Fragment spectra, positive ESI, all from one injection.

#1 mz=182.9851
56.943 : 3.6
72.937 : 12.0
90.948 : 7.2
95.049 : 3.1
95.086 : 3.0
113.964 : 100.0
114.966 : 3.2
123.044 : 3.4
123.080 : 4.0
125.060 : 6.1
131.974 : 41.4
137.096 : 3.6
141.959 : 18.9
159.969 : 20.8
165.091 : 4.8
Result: Reads as inorganic or metal-containing ion. RT = 486 s

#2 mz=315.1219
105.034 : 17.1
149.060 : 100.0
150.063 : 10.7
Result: [M+H]+ of C18H18O5, probably Diethylene glycol dibenzoate, O=C(OCCOCCOC(=O)c1ccccc1)c1ccccc1. RT = 485 s.
Ranked candidates for C18H18O5 [M+H]+: Diethylene glycol dibenzoate, O=C(OCCOCCOC(=O)c1ccccc1)c1ccccc1: 84%; something else: 16%
Assigned peaks: 105.034 C7H5O+ benzoyl; 149.060 C9H9O2+ (piece *CCOC(=O)c1ccccc1)

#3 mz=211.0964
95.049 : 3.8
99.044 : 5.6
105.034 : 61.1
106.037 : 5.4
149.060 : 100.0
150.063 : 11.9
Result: [M+H]+ of C11H14O4; a weak lead is 2-(2-Hydroxyethoxy)ethyl benzoate, O=C(OCCOCCO)c1ccccc1 or something close to it. Likely class: Benzene and substituted derivatives. RT = 492 s.
Ranked candidates for C11H14O4 [M+H]+: 2-(2-Hydroxyethoxy)ethyl benzoate, O=C(OCCOCCO)c1ccccc1: 45%; something else: 55%
Assigned peaks: 99.044 C5H7O2+ loss of C6H8O2; 105.034 C7H5O+ loss of C4H10O3; 149.060 C9H9O2+ loss of C2H6O2

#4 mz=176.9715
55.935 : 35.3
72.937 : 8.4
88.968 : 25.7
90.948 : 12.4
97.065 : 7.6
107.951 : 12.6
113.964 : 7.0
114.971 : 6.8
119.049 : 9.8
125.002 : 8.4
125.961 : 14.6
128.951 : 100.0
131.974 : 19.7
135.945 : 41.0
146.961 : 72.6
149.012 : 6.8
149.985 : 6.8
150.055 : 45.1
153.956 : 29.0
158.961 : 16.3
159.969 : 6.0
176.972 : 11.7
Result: Reads as inorganic or metal-containing ion. This scan alone may not settle the call. RT = 482 s

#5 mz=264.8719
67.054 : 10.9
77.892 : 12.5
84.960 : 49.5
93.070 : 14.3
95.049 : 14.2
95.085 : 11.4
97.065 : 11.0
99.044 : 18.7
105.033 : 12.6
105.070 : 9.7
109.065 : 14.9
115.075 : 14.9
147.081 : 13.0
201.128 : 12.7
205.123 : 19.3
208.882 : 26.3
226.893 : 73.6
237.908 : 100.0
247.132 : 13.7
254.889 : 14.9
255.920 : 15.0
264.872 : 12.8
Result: Reads as inorganic or metal-containing ion. This scan alone may not settle the call. RT = 478 s

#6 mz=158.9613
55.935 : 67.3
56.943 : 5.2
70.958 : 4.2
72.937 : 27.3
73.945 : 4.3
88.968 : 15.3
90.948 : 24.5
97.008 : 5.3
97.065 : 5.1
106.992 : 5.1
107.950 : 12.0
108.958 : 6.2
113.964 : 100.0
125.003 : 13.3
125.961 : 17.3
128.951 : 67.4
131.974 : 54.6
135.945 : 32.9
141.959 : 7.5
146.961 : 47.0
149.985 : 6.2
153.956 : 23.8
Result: Reads as inorganic or metal-containing ion. RT = 480 s

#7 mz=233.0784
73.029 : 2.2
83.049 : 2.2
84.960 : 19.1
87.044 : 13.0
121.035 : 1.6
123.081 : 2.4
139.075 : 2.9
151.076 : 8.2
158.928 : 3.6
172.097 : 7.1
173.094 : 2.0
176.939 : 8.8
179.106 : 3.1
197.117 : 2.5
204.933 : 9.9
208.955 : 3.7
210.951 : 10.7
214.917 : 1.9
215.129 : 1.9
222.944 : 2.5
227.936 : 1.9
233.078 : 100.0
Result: Reads as inorganic or metal-containing ion. This scan alone may not settle the call. RT = 492 s

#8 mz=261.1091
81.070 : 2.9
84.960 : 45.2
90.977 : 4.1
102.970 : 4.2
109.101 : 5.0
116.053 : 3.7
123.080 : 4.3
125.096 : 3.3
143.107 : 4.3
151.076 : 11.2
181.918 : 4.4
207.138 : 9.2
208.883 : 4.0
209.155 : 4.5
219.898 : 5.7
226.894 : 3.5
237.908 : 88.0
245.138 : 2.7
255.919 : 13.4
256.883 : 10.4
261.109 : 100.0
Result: The ion is C13H18NaO4+. This ion alone may not settle the call. Some main peaks are unassigned, so the spectrum may be mixed. RT = 478 s

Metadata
Species: Homo sapiens
MS platform: Q Exactive
Run details: material: oral cavity swab; time: day 4; extract: ethanol-water (9:1); method: C18 reverse phase, positive ESI, Q Exactive
Keywords: SEED, untargeted metabolomics, fecal
